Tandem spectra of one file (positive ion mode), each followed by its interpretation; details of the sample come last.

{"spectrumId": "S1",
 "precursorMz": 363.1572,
 "peak_list": [[55.055,196,"C4H7+"],[56.966,210],[57.034,378,"C3H5O+"],[67.055,401,"C5H7+"],[69.071,131,"C5H9+"],[79.055,320,"C6H7+"],[81.071,297,"C6H9+"],[83.050,192,"C5H7O+"],[83.086,101,"C6H11+"],[91.055,277,"C7H7+"],[93.071,317,"C7H9+"],[95.050,172,"C6H7O+"],[95.086,205,"C7H11+"],[97.102,108,"C7H13+"],[105.070,202,"C8H9+"],[107.050,298,"C7H7O+"],[107.086,177,"C8H11+"],[109.065,260,"C7H9O+"],[117.070,111,"C9H9+"],[119.086,208,"C9H11+"],[121.065,183,"C8H9O+"],[121.101,114,"C9H13+"],[131.086,173,"C10H11+"],[133.065,102,"C9H9O+"],[135.080,225,"C9H11O+"],[149.060,219,"C9H9O2+"],[159.081,271,"C11H11O+"],[161.096,101,"C11H13O+"],[163.076,130,"C10H11O2+"],[215.143,120,"C15H19O+"],[233.154,1000,"C15H21O2+"],[241.076,108],[243.091,166],[271.169,186,"C18H23O2+"],[289.180,484,"C18H25O3+"],[345.135,186]]}
ID: Ion C18H28KO5+, likely [M+K]+ of C18H28O5; structure open. Confidence 0.78. CE 27.5.

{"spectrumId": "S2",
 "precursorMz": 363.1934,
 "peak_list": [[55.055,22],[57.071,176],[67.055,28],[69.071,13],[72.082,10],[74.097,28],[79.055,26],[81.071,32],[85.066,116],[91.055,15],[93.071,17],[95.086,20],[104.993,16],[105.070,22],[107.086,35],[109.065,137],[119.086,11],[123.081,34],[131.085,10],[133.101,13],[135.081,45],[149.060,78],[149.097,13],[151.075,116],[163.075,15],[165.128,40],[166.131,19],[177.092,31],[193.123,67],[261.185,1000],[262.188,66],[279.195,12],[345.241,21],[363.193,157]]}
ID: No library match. Tentative formulas, best first: C17H32O6P+ 0.46; C19H32KO4+ 0.12; C22H28NaO3+ 0.08. By mass alone: 109.065 C7H9O+. CE 27.5.

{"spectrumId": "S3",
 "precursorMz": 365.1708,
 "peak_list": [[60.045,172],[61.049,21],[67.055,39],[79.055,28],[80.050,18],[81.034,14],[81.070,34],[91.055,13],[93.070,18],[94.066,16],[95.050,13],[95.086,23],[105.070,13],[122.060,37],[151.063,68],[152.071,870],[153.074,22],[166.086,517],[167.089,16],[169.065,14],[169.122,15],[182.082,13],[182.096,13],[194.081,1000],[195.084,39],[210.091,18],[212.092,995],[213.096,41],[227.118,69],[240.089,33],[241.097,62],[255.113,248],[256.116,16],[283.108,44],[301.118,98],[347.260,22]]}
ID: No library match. Tentative formulas, best first: C18H25N2O6+ 0.70. Top candidate: [M+H]+ of C18H24N2O6. Under C18H25N2O6+: assigned ions: 301.118 C16H17N2O4+, 283.108 C16H15N2O3+, 255.113 C15H15N2O2+, 227.118 C14H15N2O+, 212.092 C10H14NO4+, 194.081 C10H12NO3+, 166.086 C9H12NO2+, 152.071 C8H10NO2+, 60.045 C2H6NO+. CE 27.5.

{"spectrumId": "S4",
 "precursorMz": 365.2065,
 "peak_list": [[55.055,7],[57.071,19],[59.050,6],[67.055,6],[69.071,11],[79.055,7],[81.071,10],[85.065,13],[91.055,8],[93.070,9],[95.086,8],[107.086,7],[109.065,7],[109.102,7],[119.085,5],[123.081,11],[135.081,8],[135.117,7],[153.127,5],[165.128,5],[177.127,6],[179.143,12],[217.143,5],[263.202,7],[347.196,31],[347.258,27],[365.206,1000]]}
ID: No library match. No formula scored well. Neutral losses: H2O to 347.196. By mass alone: 165.128 C11H17O+, 153.127 C10H17O+, 135.117 C10H15+, 135.081 C9H11O+, 123.081 C8H11O+, 119.085 C9H11+, 109.065 C7H9O+, 107.086 C8H11+, 95.086 C7H11+, 93.070 C7H9+, 79.055 C6H7+. CE 27.5.

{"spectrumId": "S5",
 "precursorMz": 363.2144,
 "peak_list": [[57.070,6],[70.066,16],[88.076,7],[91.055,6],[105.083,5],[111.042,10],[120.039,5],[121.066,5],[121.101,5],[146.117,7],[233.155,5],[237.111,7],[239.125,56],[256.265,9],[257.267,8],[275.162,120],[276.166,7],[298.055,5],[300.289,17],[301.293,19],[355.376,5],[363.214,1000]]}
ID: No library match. No formula scored well. By mass alone: 91.055 C7H7+, 88.076 C4H10NO+, 57.070 C4H9+. CE 27.5.

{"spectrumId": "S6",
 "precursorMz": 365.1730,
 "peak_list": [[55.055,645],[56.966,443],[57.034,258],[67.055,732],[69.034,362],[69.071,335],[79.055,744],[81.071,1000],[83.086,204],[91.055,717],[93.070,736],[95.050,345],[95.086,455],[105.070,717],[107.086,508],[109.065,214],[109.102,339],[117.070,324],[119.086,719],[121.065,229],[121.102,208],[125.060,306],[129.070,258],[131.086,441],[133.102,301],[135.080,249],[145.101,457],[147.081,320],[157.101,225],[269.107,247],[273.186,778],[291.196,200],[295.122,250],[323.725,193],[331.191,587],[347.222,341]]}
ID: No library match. No formula scored well. By mass alone: 157.101 C12H13+, 145.101 C11H13+, 135.080 C9H11O+, 133.102 C10H13+, 131.086 C10H11+, 129.070 C10H9+, 125.060 C7H9O2+, 121.102 C9H13+, 121.065 C8H9O+, 119.086 C9H11+, 117.070 C9H9+, 109.102 C8H13+, 109.065 C7H9O+, 107.086 C8H11+, 105.070 C8H9+, 95.086 C7H11+, 95.050 C6H7O+, 93.070 C7H9+, 91.055 C7H7+, 83.086 C6H11+. Commonly read as 91.055 (benzyl or tropylium), though other structures fit. CE 27.5.

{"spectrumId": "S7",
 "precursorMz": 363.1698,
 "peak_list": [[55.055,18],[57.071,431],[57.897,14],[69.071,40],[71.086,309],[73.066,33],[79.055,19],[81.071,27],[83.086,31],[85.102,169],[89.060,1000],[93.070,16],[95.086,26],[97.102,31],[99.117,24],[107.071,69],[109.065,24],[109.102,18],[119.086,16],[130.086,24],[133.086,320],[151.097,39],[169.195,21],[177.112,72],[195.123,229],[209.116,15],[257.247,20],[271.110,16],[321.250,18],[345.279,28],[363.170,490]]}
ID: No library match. No formula scored well. By mass alone: 133.086 C6H13O3+, 107.071 C4H11O3+, 89.060 C4H9O2+, 85.102 C6H13+. Commonly read as 133.086 (polyethylene glycol unit), 89.060 (polyethylene glycol unit), though other structures fit. CE 27.5.

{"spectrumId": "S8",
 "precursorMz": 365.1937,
 "peak_list": [[55.018,43,"C3H3O+"],[55.055,49,"C4H7+"],[58.066,49],[64.978,70],[66.924,49],[67.055,97,"C5H7+"],[69.070,54,"C5H9+"],[79.055,151,"C6H7+"],[81.071,162,"C6H9+"],[91.055,168,"C7H7+"],[93.071,108,"C7H9+"],[95.050,92,"C6H7O+"],[95.086,124,"C7H11+"],[105.070,168,"C8H9+"],[107.086,65,"C8H11+"],[109.101,86,"C8H13+"],[125.058,227,"C5H10NaO2+"],[147.081,65,"C10H11O+"],[147.117,54,"C11H15+"],[163.037,70,"C7H8NaO3+"],[182.190,146],[195.099,76,"C9H16NaO3+"],[212.060,54],[229.223,54],[263.125,1000,"C13H20NaO4+"],[264.129,130],[277.142,146,"C14H22NaO4+"],[290.033,54],[307.154,59],[319.153,59,"C16H24NaO5+"],[329.818,65],[347.277,168],[365.193,384,"C18H30NaO6+ (precursor)"]]}
ID: Tentative composition C18H30NaO6+. Confidence 0.82. CE 27.5.

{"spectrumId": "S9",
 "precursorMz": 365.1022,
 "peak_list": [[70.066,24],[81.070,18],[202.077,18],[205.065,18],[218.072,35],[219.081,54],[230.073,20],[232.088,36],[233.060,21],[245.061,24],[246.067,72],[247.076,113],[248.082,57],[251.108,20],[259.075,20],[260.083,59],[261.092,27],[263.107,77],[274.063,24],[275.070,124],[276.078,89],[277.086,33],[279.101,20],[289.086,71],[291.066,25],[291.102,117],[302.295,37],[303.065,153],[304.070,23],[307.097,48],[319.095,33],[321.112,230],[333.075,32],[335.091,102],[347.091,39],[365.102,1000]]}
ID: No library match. No formula scored well. Neutral losses: H2O to 347.091, CH2O to 335.091, CO2 to 321.112, C2H2O3 to 291.102. By mass alone: 81.070 C6H9+. CE 27.5.

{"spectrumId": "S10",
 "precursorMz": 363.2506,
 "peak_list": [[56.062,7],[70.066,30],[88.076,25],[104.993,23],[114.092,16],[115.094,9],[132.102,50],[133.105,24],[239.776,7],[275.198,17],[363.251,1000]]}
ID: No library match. No formula scored well. By mass alone: 132.102 C6H14NO2+, 114.092 C6H12NO+, 88.076 C4H10NO+. CE 27.5.

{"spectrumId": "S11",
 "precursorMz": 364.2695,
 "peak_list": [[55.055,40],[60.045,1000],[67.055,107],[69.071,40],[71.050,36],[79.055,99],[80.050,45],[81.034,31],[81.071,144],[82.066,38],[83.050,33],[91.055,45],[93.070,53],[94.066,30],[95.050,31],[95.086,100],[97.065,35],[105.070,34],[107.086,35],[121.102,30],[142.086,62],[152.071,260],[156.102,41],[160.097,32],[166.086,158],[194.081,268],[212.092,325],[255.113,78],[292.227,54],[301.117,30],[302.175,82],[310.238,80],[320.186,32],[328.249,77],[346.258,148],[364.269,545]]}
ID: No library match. No formula scored well. Neutral losses: H2O to 346.258. By mass alone: 152.071 C8H10NO2+, 142.086 C7H12NO2+, 95.086 C7H11+, 93.070 C7H9+. CE 27.5.

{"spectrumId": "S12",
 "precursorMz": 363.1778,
 "peak_list": [[57.926,8],[81.071,10,"C6H9+"],[91.054,9,"C7H7+"],[93.070,9,"C7H9+"],[95.086,13,"C7H11+"],[104.993,26],[105.070,15,"C8H9+"],[109.102,16,"C8H13+"],[133.101,10,"C10H13+"],[167.071,12,"C9H11O3+"],[276.301,8],[309.259,9],[312.785,9],[341.050,10],[363.178,1000,"C18H28NaO6+ (precursor)"]]}
ID: Tentative composition C18H28NaO6+. Confidence 0.61. CE 27.5.

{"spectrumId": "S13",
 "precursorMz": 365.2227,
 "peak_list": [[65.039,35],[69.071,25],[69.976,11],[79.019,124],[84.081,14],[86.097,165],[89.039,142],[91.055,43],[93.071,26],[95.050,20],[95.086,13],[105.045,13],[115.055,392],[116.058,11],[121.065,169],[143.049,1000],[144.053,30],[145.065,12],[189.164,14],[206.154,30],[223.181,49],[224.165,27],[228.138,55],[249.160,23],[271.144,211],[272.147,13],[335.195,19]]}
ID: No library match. Tentative formulas, best first: C23H29N2O2+ 0.70. Top candidate: [M+H]+ of C23H28N2O2. Under C23H29N2O2+: fragments: 271.144 C16H19N2O2+, 228.138 C15H18NO+, 223.181 C13H23N2O+, 143.049 C10H7O+, 121.065 C8H9O+, 115.055 C9H7+, 91.055 C7H7+, 89.039 C7H5+, 86.097 C5H12N+, 79.019 C5H3O+. CE 27.5.

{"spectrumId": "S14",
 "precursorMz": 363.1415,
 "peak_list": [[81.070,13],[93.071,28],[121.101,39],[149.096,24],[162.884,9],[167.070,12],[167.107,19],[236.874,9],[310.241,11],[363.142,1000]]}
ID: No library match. No formula scored well. By mass alone: 167.107 C10H15O2+, 149.096 C10H13O+, 121.101 C9H13+, 81.070 C6H9+. CE 27.5.

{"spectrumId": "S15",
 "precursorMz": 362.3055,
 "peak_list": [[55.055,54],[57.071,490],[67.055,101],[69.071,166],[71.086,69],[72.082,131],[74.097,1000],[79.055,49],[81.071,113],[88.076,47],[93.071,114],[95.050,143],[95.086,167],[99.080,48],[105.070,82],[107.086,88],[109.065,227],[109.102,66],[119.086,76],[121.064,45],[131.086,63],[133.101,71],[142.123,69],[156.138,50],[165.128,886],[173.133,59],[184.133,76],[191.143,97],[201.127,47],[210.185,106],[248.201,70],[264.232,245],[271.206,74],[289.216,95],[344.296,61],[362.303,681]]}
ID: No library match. No formula scored well. By mass alone: 173.133 C13H17+, 165.128 C11H17O+, 142.123 C8H16NO+, 133.101 C10H13+, 131.086 C10H11+, 119.086 C9H11+, 109.102 C8H13+, 109.065 C7H9O+, 107.086 C8H11+, 105.070 C8H9+, 95.086 C7H11+, 95.050 C6H7O+, 93.071 C7H9+. CE 27.5.

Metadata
Organism listed for the study: Sagittaria trifolia
Mass spectrometer: Q Exactive
Data set: Reference metabolome of Sagittaria trifolia, several tissues, redundant spectra removed
